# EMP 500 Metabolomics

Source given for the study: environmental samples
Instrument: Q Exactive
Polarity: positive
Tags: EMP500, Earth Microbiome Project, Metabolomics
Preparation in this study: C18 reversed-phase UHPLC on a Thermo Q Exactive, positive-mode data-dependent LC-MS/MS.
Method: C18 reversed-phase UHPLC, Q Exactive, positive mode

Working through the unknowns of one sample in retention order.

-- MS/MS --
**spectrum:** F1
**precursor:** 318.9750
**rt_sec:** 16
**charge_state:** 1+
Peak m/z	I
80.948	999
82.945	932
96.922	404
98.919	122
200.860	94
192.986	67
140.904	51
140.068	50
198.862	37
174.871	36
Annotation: Reads as inorganic or metal-containing ion.

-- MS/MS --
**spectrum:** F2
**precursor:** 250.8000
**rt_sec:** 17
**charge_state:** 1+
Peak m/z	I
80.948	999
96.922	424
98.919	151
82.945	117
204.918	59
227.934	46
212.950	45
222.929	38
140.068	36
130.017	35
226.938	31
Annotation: Reads as inorganic or metal-containing ion.

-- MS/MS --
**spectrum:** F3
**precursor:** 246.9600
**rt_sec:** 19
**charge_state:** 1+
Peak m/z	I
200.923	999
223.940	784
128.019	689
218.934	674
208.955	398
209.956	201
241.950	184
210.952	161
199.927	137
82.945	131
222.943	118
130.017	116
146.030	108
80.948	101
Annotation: Reads as inorganic or metal-containing ion.

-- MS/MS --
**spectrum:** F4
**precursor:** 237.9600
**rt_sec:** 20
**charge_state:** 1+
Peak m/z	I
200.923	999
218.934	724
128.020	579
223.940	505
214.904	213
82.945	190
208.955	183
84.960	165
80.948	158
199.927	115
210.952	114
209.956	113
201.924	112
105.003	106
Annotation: Reads as inorganic or metal-containing ion.

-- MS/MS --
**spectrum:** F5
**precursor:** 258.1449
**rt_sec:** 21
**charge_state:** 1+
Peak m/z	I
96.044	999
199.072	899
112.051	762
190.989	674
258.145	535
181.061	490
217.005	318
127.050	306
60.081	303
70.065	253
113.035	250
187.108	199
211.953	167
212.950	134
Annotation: Mass differences fit C3H9N to 199.072. Low-mass fragments fit 127.050 C5H7N2O2+, 113.035 C4H5N2O2+, 112.051 C4H6N3O+, 70.065 C4H8N+, 60.081 C3H10N+. Commonly read as 70.065 (proline immonium), though other structures fit.

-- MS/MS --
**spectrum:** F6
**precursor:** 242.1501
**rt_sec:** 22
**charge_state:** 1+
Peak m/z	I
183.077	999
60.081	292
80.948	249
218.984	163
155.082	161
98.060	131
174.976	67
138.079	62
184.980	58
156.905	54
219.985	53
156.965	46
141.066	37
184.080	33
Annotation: Mass differences fit C3H9N to 183.077. Low-mass fragments fit 60.081 C3H10N+. Formula candidates: C11H20N3O3+, score 0.25.

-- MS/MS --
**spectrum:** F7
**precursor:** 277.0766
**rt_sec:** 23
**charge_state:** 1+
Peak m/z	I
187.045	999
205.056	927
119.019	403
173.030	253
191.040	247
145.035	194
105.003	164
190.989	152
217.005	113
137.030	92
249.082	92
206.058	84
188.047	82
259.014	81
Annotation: Mass differences fit C5H8O4 to 145.035.

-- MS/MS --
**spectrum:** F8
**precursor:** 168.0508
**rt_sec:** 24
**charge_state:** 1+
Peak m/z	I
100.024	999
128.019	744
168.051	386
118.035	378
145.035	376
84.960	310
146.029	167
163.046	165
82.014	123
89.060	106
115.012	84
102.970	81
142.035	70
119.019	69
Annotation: Low-mass fragments fit 89.060 C4H9O2+.

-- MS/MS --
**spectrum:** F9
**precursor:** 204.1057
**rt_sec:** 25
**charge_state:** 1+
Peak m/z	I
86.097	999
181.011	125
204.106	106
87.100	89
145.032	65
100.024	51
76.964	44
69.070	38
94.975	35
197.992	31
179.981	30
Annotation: Best ion formula, uncertain: C9H18NO2S+.
Peaks:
86.097 = C5H12N+
145.032 = C6H9O2S+ (loss of C3H9N)
204.106 = C9H18NO2S+ precursor

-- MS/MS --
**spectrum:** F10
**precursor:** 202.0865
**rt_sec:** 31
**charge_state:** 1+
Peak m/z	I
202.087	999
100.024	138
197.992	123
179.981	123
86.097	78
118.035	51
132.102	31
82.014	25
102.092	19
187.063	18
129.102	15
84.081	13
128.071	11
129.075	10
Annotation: Best ion formula, uncertain: C12H12NO2+. Possibly formed in the source.

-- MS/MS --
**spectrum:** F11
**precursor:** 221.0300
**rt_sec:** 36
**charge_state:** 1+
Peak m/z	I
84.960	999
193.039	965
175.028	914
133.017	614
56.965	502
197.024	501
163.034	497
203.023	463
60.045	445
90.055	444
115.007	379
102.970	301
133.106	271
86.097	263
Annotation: No confident match or formula.

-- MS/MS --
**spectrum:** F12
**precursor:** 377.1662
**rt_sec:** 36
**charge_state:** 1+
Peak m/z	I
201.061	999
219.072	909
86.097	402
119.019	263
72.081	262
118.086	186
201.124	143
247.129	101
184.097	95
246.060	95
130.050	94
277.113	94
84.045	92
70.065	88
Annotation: Best ion formula, uncertain: C14H25N4O8+. This scan alone may not settle the call.
Peaks:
70.065 = C4H8N+
72.081 = C4H10N+
84.045 = C4H6NO+
86.097 = C5H12N+
118.086 = C5H12NO2+
130.050 = C5H8NO3+
184.097 = C9H14NO3+
201.124 = C9H17N2O3+
219.072 = C6H11N4O5+
246.060 = C9H12NO7+
247.129 = C10H19N2O5+
277.113 = C9H17N4O6+

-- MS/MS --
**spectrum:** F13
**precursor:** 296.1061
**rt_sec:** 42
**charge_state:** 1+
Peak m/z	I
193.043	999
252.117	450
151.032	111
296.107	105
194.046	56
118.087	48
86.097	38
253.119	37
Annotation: Mass differences fit CO2 to 252.117. Formula candidates: C13H18N3O3S+, score 0.87. If right, neutral C13H17N3O3S, [M+H]+. Under C13H18N3O3S+: main product ions: 252.117 C12H18N3OS+, 193.043 C9H9N2OS+, 151.032 C7H7N2S+, 118.087 C5H12NO2+.

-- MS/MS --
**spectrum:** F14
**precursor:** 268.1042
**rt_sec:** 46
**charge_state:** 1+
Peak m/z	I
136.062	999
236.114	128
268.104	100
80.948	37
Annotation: Tentatively Adenosine, Nc1ncnc2c1ncn2C1OC(CO)C(O)C1O or a related isomer (C10H13N5O4, [M+H]+).
Peaks:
136.062 = C5H6N5+
268.104 = C10H14N5O4+ precursor
Candidates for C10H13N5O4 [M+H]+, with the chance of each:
Adenosine, Nc1ncnc2c1ncn2C1OC(CO)C(O)C1O, p=0.29
none of these, p=0.71

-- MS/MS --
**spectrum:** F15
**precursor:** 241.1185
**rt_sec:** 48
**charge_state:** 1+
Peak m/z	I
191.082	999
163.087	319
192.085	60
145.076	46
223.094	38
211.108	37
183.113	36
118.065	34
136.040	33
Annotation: Ion C11H17N2O4+, likely [M+H]+ of C11H16N2O4; structure open.
Peaks:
145.076 = C9H9N2+ (loss of C2H8O4)
163.087 = C9H11N2O+ (loss of C2H6O3)
191.082 = C10H11N2O2+ (loss of CH6O2)

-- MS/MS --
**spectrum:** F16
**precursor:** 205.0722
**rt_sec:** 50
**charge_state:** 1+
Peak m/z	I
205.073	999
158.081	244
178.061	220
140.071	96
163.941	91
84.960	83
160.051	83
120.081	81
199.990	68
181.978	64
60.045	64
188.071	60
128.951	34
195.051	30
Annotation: Best ion formula, uncertain: C9H9N4O2+. This ion alone may not settle the call.

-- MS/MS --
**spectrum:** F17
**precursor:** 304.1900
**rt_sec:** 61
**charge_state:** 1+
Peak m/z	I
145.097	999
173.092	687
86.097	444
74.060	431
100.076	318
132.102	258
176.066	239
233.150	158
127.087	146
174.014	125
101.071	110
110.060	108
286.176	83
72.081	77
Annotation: Low-mass fragments fit 132.102 C6H14NO2+, 127.087 C6H11N2O+, 110.060 C6H8NO+, 101.071 C4H9N2O+, 86.097 C5H12N+, 74.060 C3H8NO+, 72.081 C4H10N+. Commonly read as 86.097 (leucine or isoleucine immonium), though other structures fit.

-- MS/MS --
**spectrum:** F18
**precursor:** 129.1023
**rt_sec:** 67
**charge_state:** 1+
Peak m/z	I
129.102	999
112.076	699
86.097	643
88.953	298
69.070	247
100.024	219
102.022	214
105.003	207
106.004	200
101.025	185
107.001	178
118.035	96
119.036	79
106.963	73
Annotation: Ion C6H13N2O+, likely [M+H]+ of C6H12N2O; structure open.

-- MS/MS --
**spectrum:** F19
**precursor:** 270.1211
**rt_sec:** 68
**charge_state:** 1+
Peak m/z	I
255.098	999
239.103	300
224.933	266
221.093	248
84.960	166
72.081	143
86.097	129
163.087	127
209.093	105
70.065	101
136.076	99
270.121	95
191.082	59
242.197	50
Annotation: Best ion formula, uncertain: C13H17N3NaO2+. This ion alone may not settle the call.
Peaks:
70.065 = C4H8N+
72.081 = C4H10N+
86.097 = C5H12N+
136.076 = C8H10NO+
163.087 = C9H11N2O+
191.082 = C10H11N2O2+ (loss of C3H6NNa)
209.093 = C11H12N3Na+•
239.103 = C12H14N3NaO+•
255.098 = C12H14N3NaO2+•
270.121 = C13H17N3NaO2+ precursor

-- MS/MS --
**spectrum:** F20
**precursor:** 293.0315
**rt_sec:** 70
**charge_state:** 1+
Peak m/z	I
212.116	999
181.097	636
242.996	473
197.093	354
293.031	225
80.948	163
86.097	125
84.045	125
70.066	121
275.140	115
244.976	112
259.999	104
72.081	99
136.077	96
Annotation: Reads as magnesium adduct ion (MgC12H13O5S+).

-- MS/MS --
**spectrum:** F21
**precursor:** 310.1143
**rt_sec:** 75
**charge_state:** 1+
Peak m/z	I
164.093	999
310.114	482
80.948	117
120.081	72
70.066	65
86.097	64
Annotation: Low-mass fragments fit 86.097 C5H12N+, 70.066 C4H8N+.

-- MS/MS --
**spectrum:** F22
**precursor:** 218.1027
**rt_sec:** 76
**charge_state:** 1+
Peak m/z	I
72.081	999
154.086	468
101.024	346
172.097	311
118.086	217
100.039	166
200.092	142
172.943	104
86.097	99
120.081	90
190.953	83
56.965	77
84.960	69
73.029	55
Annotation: [M+H]+ of C9H15NO5, probably 2-(3-carboxypropanoylamino)-3-methylbutanoic acid, CC(C)C(NC(=O)CCC(=O)O)C(=O)O. Class: Carboxylic acids and derivatives.
Peaks:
72.081 = C4H10N+ valine immonium
73.029 = C3H5O2+
86.097 = C5H12N+
100.039 = C4H6NO2+
101.024 = C4H5O3+
118.086 = C5H12NO2+
120.081 = C8H10N+ (loss of CH6O5)
154.086 = C8H12NO2+ (loss of CH2O2 + H2O)
172.097 = C8H14NO3+ (loss of CH2O2)
200.092 = C9H14NO4+ (loss of H2O)
Candidates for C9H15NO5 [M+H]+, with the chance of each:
2-(3-carboxypropanoylamino)-3-methylbutanoic acid, CC(C)C(NC(=O)CCC(=O)O)C(=O)O, p=0.71
none of these, p=0.29

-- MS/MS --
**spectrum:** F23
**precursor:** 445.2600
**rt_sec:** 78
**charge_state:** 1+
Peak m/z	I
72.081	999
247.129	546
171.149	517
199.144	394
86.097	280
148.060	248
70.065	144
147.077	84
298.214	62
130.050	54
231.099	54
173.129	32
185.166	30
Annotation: Best ion formula, uncertain: C27H33N4O2+.
Peaks:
70.065 = C4H8N+
72.081 = C4H10N+
86.097 = C5H12N+
171.149 = C9H19N2O+
199.144 = C10H19N2O2+

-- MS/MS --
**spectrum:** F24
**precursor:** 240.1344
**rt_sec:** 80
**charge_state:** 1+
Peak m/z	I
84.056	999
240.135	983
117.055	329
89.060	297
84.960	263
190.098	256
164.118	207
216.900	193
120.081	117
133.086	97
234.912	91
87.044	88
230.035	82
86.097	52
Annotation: Ion C11H18N3O3+, likely [M+H]+ of C11H17N3O3; structure open.
Peaks:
84.056 = C3H6N3+
86.097 = C5H12N+
87.044 = C4H7O2+
117.055 = C5H9O3+
120.081 = C8H10N+
164.118 = C9H14N3+ (loss of C2H4O3)
190.098 = C10H12N3O+ (loss of CH6O2)
240.135 = C11H18N3O3+ precursor

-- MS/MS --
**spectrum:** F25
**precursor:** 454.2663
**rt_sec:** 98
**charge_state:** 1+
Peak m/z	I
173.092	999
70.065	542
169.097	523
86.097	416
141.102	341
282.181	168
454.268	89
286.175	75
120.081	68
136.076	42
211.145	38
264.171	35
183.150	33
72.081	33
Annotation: Best ion formula, uncertain: C21H36N5O6+. This ion alone may not settle the call.
Peaks:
70.065 = C4H8N+
86.097 = C5H12N+
120.081 = C8H10N+
136.076 = C8H10NO+
141.102 = C7H13N2O+
169.097 = C8H13N2O2+
173.092 = C7H13N2O3+
282.181 = C14H24N3O3+
286.175 = C13H24N3O4+
454.268 = C21H36N5O6+ precursor

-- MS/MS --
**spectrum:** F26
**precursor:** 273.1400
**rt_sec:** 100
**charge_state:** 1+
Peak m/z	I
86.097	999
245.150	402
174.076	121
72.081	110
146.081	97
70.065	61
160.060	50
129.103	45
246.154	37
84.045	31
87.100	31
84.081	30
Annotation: Low-mass fragments fit 86.097 C5H12N+, 72.081 C4H10N+, 70.065 C4H8N+. Commonly read as 86.097 (leucine or isoleucine immonium), though other structures fit.

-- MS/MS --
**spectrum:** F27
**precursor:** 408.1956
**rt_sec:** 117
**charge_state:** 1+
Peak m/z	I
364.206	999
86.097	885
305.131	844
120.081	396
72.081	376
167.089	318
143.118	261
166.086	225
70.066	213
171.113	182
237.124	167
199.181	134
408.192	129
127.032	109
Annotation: Mass differences fit CO2 to 364.206. Low-mass fragments fit 120.081 C8H10N+, 86.097 C5H12N+, 72.081 C4H10N+, 70.066 C4H8N+. Commonly read as 120.081 (phenylalanine immonium), 86.097 (leucine or isoleucine immonium), 70.066 (proline immonium), though other structures fit. Formula candidates: C20H30N3O4S+, score 0.21.

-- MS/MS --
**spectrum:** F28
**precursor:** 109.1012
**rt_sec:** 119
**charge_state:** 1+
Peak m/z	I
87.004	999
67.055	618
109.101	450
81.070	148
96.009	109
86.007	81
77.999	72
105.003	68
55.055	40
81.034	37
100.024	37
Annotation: Composition C8H13+; not identified further.

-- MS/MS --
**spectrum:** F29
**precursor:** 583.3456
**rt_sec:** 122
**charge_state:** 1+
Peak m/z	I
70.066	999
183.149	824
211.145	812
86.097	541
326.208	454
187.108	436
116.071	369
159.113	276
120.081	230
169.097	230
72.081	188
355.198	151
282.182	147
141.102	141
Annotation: Best ion formula, uncertain: C27H47N6O8+.
Peaks:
70.066 = C4H8N+
72.081 = C4H10N+
86.097 = C5H12N+
116.071 = C5H10NO2+
120.081 = C8H10N+
141.102 = C7H13N2O+
159.113 = C7H15N2O2+
169.097 = C8H13N2O2+
183.149 = C10H19N2O+
187.108 = C8H15N2O3+
211.145 = C11H19N2O2+
282.182 = C14H24N3O3+
326.208 = C16H28N3O4+
355.198 = C16H27N4O5+
